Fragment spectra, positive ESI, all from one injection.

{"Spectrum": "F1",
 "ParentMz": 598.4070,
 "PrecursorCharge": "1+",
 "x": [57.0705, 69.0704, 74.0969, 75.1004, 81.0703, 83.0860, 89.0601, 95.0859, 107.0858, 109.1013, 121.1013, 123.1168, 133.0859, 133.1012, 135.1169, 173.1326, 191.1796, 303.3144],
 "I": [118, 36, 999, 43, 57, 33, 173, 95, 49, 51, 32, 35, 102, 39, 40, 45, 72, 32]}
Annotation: By mass alone: 109.1013 C8H13+, 95.0859 C7H11+, 89.0601 C4H9O2+, 81.0703 C6H9+. No confident formula. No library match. Elutes at 10.8 min.

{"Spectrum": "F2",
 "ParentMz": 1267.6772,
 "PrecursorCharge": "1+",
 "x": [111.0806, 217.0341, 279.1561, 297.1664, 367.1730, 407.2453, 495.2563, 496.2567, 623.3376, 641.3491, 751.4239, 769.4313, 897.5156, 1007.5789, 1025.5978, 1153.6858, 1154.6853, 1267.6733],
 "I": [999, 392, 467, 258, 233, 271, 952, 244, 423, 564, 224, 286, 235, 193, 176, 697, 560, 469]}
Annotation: By mass alone: 111.0806 C7H11O+. No confident formula. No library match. Elutes at 10.8 min.

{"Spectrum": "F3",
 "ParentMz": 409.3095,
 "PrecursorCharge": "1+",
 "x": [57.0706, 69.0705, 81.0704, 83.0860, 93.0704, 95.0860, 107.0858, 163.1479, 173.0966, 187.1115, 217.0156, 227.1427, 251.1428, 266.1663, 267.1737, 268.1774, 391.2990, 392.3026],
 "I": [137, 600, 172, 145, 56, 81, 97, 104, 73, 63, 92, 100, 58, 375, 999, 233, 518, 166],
 "assignment": ["C4H9+", "C5H9+", "C6H9+", "C6H11+", "C7H9+", "C7H11+", "C8H11+", "C12H19+", "C12H13O+", "C13H15O+", "", "C16H19O+", "C18H19O+", "C19H22O+•", "C19H23O+", "", "C28H39O+ (loss of H2O)", ""]}
Annotation: Composition C28H41O2+; not identified further. This scan alone may not settle the call. Elutes at 10.8 min.

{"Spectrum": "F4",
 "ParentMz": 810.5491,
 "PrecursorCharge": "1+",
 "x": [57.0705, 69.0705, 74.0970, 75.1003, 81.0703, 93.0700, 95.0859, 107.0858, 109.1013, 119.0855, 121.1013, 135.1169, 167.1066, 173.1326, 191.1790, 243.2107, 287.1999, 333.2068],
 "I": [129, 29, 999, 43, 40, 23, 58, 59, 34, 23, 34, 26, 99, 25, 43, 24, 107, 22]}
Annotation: By mass alone: 107.0858 C8H11+, 95.0859 C7H11+. No confident formula. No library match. Elutes at 10.8 min.

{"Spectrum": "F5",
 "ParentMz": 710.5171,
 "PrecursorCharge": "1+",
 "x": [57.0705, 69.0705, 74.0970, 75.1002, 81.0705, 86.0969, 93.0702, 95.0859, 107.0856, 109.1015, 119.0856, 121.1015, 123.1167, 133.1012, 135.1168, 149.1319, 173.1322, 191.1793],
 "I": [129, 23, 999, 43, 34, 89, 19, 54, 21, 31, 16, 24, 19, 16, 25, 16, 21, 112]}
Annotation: By mass alone: 95.0859 C7H11+, 86.0969 C5H12N+. No confident formula. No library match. Elutes at 10.8 min.

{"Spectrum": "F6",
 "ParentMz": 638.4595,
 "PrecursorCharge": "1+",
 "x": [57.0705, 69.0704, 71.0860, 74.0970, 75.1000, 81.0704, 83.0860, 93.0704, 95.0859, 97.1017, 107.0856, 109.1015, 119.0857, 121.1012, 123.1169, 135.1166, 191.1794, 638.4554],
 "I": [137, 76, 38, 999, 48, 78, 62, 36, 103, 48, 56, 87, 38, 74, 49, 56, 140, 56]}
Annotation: By mass alone: 109.1015 C8H13+, 107.0856 C8H11+, 95.0859 C7H11+, 83.0860 C6H11+, 81.0704 C6H9+. No confident formula. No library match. Elutes at 10.8 min.

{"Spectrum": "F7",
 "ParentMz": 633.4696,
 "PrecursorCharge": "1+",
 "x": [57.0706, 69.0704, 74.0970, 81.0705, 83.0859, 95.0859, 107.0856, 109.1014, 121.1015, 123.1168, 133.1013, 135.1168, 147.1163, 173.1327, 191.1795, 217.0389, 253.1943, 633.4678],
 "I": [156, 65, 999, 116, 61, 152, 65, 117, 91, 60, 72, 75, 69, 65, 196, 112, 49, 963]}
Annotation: Ion formula probably C36H66NaO7+. Another ion of the same compound would help confirm this. Elutes at 10.8 min.

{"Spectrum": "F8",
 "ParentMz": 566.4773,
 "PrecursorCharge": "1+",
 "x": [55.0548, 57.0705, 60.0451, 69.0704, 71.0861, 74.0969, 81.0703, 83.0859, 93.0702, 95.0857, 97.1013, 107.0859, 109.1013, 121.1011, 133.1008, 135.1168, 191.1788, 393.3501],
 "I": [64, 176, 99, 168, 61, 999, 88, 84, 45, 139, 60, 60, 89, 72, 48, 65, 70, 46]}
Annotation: By mass alone: 109.1013 C8H13+, 107.0859 C8H11+, 97.1013 C7H13+, 95.0857 C7H11+, 83.0859 C6H11+, 81.0703 C6H9+. No confident formula. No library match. Elutes at 10.8 min.

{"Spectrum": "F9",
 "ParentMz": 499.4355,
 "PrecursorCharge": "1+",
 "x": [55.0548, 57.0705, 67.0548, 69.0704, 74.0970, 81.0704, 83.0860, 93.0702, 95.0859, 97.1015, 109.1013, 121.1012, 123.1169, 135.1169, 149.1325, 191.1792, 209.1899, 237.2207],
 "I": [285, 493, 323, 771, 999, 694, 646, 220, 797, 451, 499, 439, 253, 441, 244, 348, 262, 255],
 "assignment": ["C4H7+", "C4H9+", "C5H7+", "C5H9+", "", "C6H9+", "C6H11+", "C7H9+", "C7H11+", "C7H13+", "C8H13+", "", "", "", "C11H17+", "C14H23+", "C14H25O+", "C16H29O+"]}
Annotation: C30H59O5+; most likely C30H58O5 as [M+H]+. No structure assigned. Elutes at 10.8 min.

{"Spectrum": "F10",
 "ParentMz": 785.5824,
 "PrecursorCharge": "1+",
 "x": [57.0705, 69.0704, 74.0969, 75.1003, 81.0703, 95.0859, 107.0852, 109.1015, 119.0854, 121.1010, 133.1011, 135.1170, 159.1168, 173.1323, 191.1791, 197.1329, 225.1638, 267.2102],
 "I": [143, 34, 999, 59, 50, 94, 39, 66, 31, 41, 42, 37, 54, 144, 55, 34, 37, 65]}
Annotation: By mass alone: 109.1015 C8H13+, 95.0859 C7H11+. No confident formula. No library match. Elutes at 10.9 min.

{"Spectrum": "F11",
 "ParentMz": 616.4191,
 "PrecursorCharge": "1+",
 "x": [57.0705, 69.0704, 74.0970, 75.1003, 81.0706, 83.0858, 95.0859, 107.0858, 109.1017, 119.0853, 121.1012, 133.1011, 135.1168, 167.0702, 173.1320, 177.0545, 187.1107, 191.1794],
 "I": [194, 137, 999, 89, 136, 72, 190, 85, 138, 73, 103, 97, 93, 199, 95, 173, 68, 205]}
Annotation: By mass alone: 119.0853 C9H11+, 109.1017 C8H13+, 107.0858 C8H11+, 95.0859 C7H11+, 83.0858 C6H11+. No confident formula. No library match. Elutes at 10.9 min.

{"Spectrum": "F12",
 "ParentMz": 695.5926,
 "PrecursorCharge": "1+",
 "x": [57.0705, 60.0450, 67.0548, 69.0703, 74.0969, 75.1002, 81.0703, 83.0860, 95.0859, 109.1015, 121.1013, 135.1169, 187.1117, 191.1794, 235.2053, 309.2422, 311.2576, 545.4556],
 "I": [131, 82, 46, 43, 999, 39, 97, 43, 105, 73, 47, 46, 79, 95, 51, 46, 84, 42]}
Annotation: By mass alone: 109.1015 C8H13+, 95.0859 C7H11+, 81.0703 C6H9+. No confident formula. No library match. Elutes at 10.9 min.

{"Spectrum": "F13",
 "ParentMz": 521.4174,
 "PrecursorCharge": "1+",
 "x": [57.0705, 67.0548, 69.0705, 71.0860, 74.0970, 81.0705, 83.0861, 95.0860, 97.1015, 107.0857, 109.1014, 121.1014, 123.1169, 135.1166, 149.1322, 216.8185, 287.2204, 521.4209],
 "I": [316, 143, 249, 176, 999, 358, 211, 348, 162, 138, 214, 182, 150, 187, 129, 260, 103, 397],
 "assignment": ["C4H9+", "C5H7+", "C5H9+", "C5H11+", "", "C6H9+", "C6H11+", "C7H11+", "C7H13+", "C8H11+", "C8H13+", "", "", "", "C11H17+", "", "", "C30H58NaO5+ precursor"]}
Annotation: C30H58NaO5+; most likely C30H58O5 as [M+Na]+. No structure assigned. Another ion of the same compound would help confirm this. Elutes at 10.9 min.

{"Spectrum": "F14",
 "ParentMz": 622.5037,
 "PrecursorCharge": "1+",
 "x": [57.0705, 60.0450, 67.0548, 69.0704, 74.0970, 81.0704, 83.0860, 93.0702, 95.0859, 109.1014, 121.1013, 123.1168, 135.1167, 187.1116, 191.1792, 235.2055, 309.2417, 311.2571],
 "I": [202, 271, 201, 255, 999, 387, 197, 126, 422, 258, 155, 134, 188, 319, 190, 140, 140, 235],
 "assignment": ["C4H9+", "", "C5H7+", "C5H9+", "", "C6H9+", "C6H11+", "C7H9+", "C7H11+", "C8H13+", "", "", "", "C13H15O+", "C14H23+", "C16H27O+", "C19H33O3+", ""]}
Annotation: Ion formula probably C37H68NO6+. Elutes at 10.9 min.

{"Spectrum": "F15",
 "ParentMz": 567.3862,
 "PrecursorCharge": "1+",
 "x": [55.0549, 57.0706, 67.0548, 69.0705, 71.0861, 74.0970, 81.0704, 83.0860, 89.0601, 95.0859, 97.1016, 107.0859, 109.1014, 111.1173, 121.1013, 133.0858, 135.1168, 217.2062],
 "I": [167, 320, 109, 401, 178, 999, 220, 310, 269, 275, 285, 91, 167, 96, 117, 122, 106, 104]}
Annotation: By mass alone: 111.1173 C8H15+, 109.1014 C8H13+, 107.0859 C8H11+, 97.1016 C7H13+, 95.0859 C7H11+, 89.0601 C4H9O2+. No confident formula. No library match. Elutes at 10.9 min.

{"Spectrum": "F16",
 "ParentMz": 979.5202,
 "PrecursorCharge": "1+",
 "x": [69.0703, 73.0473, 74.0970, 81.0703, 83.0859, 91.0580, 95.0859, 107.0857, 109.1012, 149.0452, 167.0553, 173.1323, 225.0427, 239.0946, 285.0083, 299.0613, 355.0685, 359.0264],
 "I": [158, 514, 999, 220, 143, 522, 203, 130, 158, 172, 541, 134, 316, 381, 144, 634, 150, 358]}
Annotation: By mass alone: 109.1012 C8H13+, 107.0857 C8H11+, 95.0859 C7H11+, 83.0859 C6H11+, 81.0703 C6H9+, 69.0703 C5H9+. No confident formula. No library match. Elutes at 10.9 min.

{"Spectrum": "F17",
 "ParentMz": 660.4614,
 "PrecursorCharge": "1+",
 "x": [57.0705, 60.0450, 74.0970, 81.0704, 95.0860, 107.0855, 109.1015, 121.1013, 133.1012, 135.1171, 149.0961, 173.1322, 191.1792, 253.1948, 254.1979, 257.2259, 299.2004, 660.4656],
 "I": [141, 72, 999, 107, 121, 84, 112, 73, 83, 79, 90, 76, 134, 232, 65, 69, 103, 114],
 "assignment": ["C4H9+", "C2H6NO+", "C4H12N+", "C6H9+", "C7H11+", "C8H11+", "C8H13+", "", "", "", "C10H13O+", "", "C14H23+", "C19H25+", "", "C19H29+", "C20H27O2+", "C40H63NNaO5+ precursor"]}
Annotation: Ion formula probably C40H63NNaO5+. Another ion of the same compound would help confirm this. Elutes at 10.9 min.

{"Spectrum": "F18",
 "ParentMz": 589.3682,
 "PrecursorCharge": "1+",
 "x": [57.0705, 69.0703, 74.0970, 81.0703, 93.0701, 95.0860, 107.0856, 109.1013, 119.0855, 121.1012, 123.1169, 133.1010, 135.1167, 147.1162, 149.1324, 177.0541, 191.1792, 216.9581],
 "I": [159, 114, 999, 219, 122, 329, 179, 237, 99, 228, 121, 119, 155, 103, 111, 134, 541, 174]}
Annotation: By mass alone: 149.1324 C11H17+, 119.0855 C9H11+, 109.1013 C8H13+, 107.0856 C8H11+, 95.0860 C7H11+, 93.0701 C7H9+, 81.0703 C6H9+, 69.0703 C5H9+. No confident formula. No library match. Elutes at 10.9 min.

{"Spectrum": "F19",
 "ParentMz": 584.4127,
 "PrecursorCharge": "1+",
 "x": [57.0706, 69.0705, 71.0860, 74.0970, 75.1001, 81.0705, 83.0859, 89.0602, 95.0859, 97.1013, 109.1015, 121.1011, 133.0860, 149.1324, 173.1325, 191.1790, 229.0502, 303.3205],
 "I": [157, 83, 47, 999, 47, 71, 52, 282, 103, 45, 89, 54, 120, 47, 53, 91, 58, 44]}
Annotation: By mass alone: 109.1015 C8H13+, 95.0859 C7H11+, 89.0602 C4H9O2+, 83.0859 C6H11+. No confident formula. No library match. Elutes at 10.9 min.

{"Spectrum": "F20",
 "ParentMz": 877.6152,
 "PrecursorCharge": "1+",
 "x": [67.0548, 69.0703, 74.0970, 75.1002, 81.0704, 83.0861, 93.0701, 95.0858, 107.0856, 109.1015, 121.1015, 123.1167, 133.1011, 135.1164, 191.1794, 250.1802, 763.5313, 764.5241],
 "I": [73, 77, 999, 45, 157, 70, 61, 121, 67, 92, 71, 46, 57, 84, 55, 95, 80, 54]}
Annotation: By mass alone: 109.1015 C8H13+, 107.0856 C8H11+, 95.0858 C7H11+, 93.0701 C7H9+, 69.0703 C5H9+. No confident formula. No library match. Elutes at 10.9 min.

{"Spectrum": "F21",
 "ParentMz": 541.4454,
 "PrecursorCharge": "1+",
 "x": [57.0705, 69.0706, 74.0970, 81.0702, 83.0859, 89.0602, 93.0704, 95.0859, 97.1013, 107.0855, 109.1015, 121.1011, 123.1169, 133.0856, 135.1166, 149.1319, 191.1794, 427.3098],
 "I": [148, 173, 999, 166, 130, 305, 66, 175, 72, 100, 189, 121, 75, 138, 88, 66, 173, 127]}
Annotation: By mass alone: 109.1015 C8H13+, 107.0855 C8H11+, 97.1013 C7H13+, 95.0859 C7H11+, 93.0704 C7H9+, 83.0859 C6H11+, 81.0702 C6H9+. No confident formula. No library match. Elutes at 10.9 min.

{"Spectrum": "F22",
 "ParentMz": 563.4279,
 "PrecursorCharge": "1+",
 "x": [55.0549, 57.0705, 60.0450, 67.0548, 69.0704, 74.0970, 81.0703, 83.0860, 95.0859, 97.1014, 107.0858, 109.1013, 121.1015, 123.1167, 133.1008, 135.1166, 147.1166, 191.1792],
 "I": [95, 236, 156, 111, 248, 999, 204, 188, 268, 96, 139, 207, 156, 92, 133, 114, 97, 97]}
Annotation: By mass alone: 109.1013 C8H13+, 107.0858 C8H11+, 97.1014 C7H13+, 95.0859 C7H11+, 83.0860 C6H11+, 81.0703 C6H9+. No confident formula. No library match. Elutes at 10.9 min.

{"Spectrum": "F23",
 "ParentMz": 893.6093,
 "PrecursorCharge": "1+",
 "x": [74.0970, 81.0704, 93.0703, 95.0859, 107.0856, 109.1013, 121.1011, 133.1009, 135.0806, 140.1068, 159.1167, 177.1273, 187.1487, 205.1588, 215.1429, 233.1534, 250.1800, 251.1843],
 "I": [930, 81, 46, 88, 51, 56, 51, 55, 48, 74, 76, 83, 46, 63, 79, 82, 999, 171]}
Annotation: By mass alone: 140.1068 C8H14NO+, 109.1013 C8H13+, 107.0856 C8H11+, 95.0859 C7H11+. No confident formula. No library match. Elutes at 10.9 min.

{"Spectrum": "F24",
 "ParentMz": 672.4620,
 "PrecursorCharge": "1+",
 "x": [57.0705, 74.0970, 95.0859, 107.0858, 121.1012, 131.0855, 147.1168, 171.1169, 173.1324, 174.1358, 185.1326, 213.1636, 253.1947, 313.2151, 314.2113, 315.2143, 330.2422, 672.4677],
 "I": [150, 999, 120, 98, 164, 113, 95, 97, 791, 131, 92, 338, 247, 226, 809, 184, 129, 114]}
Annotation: By mass alone: 171.1169 C13H15+, 107.0858 C8H11+, 95.0859 C7H11+. No confident formula. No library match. Elutes at 10.9 min.

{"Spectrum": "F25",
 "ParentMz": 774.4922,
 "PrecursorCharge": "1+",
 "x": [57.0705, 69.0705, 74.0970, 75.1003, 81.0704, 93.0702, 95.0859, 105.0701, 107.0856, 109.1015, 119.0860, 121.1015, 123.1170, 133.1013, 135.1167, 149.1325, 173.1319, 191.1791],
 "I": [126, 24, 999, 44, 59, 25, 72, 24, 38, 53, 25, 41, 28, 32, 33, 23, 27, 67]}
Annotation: By mass alone: 109.1015 C8H13+, 95.0859 C7H11+, 81.0704 C6H9+. No confident formula. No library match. Elutes at 10.9 min.

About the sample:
Source given for the study: environmental samples
MS platform: Q Exactive HF
Preparation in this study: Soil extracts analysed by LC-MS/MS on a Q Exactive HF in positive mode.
Material: forest soil
Method: positive mode LC-MS/MS, Q Exactive HF
Setting: forest
Project: Tuebingen Forest Soil Meta-Metabolome
